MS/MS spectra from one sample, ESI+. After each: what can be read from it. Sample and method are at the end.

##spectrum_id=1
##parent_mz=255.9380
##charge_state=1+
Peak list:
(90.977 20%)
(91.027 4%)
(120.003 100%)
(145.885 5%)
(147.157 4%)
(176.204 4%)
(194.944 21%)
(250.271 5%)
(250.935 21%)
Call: Likely inorganic or metal-containing ion. Estimated probability 0.80. Retention 0.2 min.

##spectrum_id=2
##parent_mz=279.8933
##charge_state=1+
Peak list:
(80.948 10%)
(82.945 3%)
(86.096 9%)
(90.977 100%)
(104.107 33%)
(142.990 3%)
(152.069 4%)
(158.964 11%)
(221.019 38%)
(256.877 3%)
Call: No confident formula. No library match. Retention 0.2 min.

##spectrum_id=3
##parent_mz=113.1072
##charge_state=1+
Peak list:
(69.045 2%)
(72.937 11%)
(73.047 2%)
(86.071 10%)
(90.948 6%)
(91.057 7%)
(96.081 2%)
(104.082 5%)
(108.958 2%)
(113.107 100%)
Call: Neutral losses: NH3 to 96.081. Fragments: 96.081 C6H10N+, 69.045 C3H5N2+. Ion C6H13N2+, likely [M+H]+ of C6H12N2; structure open. Retention 0.2 min.

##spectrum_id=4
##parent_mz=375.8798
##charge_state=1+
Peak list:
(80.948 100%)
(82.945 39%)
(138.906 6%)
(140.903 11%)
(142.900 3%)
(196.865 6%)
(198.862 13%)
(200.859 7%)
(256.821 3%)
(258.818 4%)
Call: Likely inorganic or metal-containing ion. Estimated probability 0.65. Retention 0.3 min.

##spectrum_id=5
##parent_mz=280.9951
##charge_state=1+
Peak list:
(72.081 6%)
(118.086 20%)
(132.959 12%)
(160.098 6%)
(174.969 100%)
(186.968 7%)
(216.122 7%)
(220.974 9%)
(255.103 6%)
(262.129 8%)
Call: No confident formula. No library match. Retention 0.3 min.

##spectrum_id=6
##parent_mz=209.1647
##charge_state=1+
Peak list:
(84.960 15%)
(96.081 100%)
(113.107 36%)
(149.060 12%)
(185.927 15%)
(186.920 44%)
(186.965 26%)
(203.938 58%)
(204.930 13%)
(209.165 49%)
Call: Tentative composition C12H21N2O+. This scan alone may not settle the call. Retention 0.9 min.

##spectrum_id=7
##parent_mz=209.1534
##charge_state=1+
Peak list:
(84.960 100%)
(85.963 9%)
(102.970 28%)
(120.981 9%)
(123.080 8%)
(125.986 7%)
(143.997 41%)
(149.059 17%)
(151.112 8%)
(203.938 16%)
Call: The ion is C13H21O2+. This ion alone may not settle the call. Some main peaks are unassigned, so the spectrum may be mixed. Retention 4.1 min.

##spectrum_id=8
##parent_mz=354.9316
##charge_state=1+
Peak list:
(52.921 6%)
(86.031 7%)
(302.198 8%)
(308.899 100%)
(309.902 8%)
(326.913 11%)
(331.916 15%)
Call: Likely inorganic or metal-containing ion. Estimated probability 0.80. Retention 4.9 min.

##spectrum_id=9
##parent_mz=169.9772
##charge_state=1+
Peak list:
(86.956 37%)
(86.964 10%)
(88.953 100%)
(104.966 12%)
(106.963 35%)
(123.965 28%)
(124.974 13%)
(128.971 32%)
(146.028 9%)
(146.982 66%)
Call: Likely inorganic or metal-containing ion. Estimated probability 0.80. Retention 5.8 min.

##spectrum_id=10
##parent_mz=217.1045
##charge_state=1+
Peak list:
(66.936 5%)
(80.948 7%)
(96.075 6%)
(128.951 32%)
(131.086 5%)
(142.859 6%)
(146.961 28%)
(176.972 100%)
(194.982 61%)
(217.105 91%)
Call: Likely inorganic or metal-containing ion. Estimated probability 0.80. Retention 6.0 min.

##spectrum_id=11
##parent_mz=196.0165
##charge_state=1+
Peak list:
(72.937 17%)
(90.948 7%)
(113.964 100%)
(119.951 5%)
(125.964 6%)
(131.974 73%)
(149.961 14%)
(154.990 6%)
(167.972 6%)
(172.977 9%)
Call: Likely inorganic or metal-containing ion. Estimated probability 0.80. Retention 6.0 min.

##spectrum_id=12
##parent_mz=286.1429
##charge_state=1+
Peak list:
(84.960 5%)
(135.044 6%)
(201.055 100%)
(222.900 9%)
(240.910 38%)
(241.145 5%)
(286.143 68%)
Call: Tentative composition C17H20NO3+. Likely class: Benzodioxoles. Estimated probability 0.82. Retention 6.3 min.

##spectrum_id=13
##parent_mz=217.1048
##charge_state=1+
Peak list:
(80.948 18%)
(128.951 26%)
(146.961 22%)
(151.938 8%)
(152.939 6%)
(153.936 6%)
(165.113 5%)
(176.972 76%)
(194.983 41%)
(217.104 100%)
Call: Likely inorganic or metal-containing ion. Estimated probability 0.80. Retention 7.0 min.

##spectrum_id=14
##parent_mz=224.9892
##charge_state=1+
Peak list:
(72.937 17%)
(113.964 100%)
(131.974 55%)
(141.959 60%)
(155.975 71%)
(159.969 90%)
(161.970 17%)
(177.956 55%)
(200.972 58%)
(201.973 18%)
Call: Likely inorganic or metal-containing ion. Estimated probability 0.80. Retention 7.3 min.

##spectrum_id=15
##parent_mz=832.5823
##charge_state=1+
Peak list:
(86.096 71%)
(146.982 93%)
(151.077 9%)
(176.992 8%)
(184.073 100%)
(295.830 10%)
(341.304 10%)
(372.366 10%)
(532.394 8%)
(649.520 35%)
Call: The ion is C46H84NNaO8P+. Likely class: Glycerophospholipids. This scan alone may not settle the call. Estimated probability 0.95. Retention 7.7 min.

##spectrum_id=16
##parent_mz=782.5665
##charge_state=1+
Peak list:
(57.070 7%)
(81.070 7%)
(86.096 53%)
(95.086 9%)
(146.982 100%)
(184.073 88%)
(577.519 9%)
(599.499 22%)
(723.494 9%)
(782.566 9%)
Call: Ion C42H82NNaO8P+, likely [M+Na]+ of C42H82NO8P; structure open. Likely class: Glycerophospholipids. Estimated probability 0.74. Retention 7.7 min.

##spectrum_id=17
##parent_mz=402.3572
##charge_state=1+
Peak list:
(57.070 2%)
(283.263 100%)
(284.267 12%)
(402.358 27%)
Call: Tentatively 2-hexadecanoyloxyethyl-bis(2-hydroxyethyl)-methylazanium, CCCCCCCCCCCCCCCC(=O)OCC[N+](C)(CCO)CCO or a related isomer (C23H48NO4, [M]+). Estimated probability 0.70. Retention 8.0 min.
Possible structures (probability): 2-hexadecanoyloxyethyl-bis(2-hydroxyethyl)-methylazanium, CCCCCCCCCCCCCCCC(=O)OCC[N+](C)(CCO)CCO as [M]+, p=0.70; 2-[2-[2-(methylamino)ethoxy]ethoxy]ethyl hexadecanoate, CCCCCCCCCCCCCCCC(=O)OCCOCCOCCNC as [M+H]+, p=0.03; none of these, p=0.27

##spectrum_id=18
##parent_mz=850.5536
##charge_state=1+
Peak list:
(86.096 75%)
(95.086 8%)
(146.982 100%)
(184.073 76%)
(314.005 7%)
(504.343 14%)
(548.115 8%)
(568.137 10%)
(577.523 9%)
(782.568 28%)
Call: No confident formula. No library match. Retention 8.0 min.

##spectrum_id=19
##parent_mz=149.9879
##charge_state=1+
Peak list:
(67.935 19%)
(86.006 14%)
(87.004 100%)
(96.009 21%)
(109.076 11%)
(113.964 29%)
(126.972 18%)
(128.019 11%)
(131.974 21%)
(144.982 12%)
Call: No confident formula. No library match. Retention 8.2 min.

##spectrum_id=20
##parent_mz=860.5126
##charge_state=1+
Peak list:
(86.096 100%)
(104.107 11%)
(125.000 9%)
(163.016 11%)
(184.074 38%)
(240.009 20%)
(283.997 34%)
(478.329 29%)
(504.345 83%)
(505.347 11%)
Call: No confident formula. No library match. Retention 8.3 min.

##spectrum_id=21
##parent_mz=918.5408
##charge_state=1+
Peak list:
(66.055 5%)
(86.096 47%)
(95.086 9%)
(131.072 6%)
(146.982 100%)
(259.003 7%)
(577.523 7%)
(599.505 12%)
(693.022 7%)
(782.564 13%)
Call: No confident formula. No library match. Retention 8.6 min.

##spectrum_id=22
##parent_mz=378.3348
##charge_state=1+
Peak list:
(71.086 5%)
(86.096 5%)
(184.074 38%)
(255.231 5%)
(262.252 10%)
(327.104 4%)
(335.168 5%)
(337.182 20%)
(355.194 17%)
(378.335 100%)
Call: No confident formula. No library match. Retention 8.6 min.

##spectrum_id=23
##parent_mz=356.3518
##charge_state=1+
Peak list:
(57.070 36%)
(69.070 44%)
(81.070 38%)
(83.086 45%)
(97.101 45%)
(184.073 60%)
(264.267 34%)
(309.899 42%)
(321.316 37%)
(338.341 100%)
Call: Neutral losses: H2O to 338.341, H2O + NH3 to 321.316. No confident formula. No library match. Retention 8.7 min.

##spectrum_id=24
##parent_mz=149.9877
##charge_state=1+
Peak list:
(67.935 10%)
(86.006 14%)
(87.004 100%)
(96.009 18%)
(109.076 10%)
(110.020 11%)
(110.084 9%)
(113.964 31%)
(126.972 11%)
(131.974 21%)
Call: No confident formula. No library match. Retention 8.7 min.

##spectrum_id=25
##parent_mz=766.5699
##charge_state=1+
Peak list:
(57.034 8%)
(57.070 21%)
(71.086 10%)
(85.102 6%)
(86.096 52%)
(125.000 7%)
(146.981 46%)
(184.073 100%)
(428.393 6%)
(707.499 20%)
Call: Tentative composition C44H81NO7P+. Likely class: Glycerophospholipids. Estimated probability 0.79. Retention 8.8 min.

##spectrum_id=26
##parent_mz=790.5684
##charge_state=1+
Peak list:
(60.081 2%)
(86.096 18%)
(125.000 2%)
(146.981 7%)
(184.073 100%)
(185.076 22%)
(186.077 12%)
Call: Tentative composition C44H82NNaO7P+. Likely class: Glycerophospholipids. Estimated probability 0.56. Retention 8.8 min.

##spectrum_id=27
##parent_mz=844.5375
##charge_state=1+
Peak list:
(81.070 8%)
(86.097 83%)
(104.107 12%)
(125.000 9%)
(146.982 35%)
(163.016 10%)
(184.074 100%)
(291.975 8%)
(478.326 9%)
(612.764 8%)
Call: No confident formula. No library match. Retention 8.9 min.

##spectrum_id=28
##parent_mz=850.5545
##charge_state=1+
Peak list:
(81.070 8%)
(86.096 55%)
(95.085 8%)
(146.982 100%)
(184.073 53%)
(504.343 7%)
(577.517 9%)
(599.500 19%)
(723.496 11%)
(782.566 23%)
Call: No confident formula. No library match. Retention 9.0 min.

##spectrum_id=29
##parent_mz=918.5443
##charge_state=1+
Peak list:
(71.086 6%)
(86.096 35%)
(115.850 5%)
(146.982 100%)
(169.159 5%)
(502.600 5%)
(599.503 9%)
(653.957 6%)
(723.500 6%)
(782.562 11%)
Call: No confident formula. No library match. Retention 9.1 min.

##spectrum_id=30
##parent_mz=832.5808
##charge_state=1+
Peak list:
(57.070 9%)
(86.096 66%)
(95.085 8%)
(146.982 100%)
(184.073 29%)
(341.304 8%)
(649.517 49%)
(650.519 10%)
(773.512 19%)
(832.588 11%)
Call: Assigned ions: 146.982 C2H5NaO4P+, 86.096 C5H12N+. Ion C46H84NNaO8P+, likely [M+Na]+ of C46H84NO8P; structure open. Likely class: Glycerophospholipids. Estimated probability 0.85. Retention 9.2 min.

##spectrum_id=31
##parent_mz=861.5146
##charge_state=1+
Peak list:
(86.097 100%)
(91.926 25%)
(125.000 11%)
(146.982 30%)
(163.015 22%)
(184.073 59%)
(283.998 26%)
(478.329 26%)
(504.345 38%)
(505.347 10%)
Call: No confident formula. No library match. Retention 9.3 min.

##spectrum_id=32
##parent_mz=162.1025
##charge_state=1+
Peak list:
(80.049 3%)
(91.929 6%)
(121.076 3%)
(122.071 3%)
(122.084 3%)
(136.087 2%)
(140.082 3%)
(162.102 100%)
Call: Tentative composition C9H12N3+. Estimated probability 0.84. Retention 9.7 min.

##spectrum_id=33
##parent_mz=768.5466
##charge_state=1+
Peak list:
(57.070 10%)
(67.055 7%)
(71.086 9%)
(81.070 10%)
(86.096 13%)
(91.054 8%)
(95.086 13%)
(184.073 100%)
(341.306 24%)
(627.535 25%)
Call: No confident formula. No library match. Retention 9.8 min.

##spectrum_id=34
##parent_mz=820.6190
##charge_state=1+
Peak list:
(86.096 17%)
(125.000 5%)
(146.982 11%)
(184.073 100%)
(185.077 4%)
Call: Likely the lipid PC O-40:6 (C48H86NO7P, [M+H]+). Estimated probability 0.74. Retention 9.9 min.

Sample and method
Species: Homo sapiens
MS platform: Q Exactive
Dose: dilution factor 125
Method: Kinetex 1.7 um C18
Material: serum (NIST SRM 1950)
Extract: 80% ethanol
Title: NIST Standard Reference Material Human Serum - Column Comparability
Tags: GNPS, NIST, Serum, Chromatography
Repository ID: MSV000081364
